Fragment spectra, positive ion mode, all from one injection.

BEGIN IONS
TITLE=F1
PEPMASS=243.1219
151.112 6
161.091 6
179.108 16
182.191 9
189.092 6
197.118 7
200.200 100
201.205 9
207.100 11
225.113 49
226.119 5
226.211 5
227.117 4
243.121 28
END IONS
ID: Composition C12H19O5+; not identified further. This scan alone may not settle the call. tR 213 s.

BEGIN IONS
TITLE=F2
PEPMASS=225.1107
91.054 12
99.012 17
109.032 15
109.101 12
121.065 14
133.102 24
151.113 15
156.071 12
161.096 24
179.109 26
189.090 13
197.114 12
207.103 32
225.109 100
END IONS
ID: Composition C10H18NaO4+; not identified further. Another ion of the same compound would help confirm this. tR 213 s.

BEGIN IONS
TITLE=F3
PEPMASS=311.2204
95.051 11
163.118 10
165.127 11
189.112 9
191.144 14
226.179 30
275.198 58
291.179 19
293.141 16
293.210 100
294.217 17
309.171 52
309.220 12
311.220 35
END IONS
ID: Ion C18H31O4+, likely [M+H]+ of C18H30O4; structure open. tR 213 s.
Annotated peaks: 95.051: C6H7O+; 165.127: C11H17O+; 189.112: C9H17O4+; 191.144: C13H19O+; 275.198: C18H27O2+ (2 H2O lost); 293.210: C18H29O3+ (H2O lost); 311.220: C18H31O4+ precursor

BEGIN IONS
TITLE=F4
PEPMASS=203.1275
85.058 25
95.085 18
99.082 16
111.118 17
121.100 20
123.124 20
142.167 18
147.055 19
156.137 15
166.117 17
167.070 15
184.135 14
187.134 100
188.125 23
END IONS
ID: Composition C10H19O4+; not identified further. This scan alone may not settle the call. tR 213 s.

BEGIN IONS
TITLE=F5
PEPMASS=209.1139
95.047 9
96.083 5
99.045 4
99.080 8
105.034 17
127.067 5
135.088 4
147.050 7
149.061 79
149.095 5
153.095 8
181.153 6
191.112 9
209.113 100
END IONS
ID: Composition C10H18NaO3+; not identified further. Another ion of the same compound would help confirm this. tR 214 s.

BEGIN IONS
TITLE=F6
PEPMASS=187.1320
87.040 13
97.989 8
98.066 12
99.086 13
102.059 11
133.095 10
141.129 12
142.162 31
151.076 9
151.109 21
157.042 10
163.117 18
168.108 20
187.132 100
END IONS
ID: Composition C10H19O3+; not identified further. This scan alone may not settle the call. tR 215 s.

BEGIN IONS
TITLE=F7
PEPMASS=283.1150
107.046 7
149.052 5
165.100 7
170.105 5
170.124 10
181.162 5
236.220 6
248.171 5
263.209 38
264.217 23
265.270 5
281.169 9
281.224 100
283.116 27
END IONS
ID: Ion formula probably C12H20NaO6+. Another ion of the same compound would help confirm this. Some main peaks are unassigned, so the spectrum may be mixed. tR 217 s.

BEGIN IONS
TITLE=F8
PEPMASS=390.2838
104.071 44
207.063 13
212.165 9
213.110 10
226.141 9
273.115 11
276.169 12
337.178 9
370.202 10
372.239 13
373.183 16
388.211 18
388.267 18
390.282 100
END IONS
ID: Low-mass fragments fit 104.071 C4H10NO2+. tR 218 s.

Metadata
Organism: Homo sapiens
MS platform: maXis
Method: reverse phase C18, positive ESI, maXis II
Treatment: decomposition of donor body outdoors
Material: skin swab
Extract: 80% methanol
Clinical group: deceased
Dataset: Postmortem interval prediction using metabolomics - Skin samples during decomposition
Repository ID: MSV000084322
